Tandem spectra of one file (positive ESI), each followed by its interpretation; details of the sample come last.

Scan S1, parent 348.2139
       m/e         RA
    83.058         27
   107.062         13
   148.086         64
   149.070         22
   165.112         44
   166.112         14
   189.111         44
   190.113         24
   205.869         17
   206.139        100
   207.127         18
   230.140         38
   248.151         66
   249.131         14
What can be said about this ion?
Unassigned. tR 788 s.

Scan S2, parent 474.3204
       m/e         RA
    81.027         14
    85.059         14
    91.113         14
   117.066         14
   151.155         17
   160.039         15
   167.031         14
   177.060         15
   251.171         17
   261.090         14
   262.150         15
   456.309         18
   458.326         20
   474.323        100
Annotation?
Ion formula probably C28H44NO5+. Some main peaks are unassigned, so the spectrum may be mixed. tR 311 s.

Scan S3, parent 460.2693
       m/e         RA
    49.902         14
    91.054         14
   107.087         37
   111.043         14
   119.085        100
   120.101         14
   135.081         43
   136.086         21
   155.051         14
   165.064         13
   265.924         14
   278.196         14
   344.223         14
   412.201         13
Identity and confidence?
By mass alone: 135.081 C9H11O+, 120.101 C5H14NO2+, 91.054 C7H7+. tR 335 s.

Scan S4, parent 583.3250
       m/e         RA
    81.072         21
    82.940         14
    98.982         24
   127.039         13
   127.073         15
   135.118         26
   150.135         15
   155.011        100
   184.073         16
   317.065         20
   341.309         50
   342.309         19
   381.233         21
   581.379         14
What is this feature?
By mass alone: 135.118 C10H15+, 127.039 C6H7O3+. tR 428 s.

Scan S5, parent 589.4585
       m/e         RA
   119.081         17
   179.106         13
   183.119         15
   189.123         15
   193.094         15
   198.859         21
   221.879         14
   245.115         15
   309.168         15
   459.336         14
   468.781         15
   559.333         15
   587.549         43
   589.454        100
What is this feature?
By mass alone: 119.081 C4H11N2O2+. tR 677 s.

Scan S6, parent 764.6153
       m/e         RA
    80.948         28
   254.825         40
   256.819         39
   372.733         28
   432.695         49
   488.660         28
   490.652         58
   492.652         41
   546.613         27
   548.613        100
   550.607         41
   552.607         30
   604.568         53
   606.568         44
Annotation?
Ion formula probably C42H87NO8P+. Some main peaks are unassigned, so the spectrum may be mixed. tR 690 s.

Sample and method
Organism listed for the study: Porites
Acquired on: maXis
This injection: method: maXis QTOF
Dataset: Coral Interface Metabolomics
Repository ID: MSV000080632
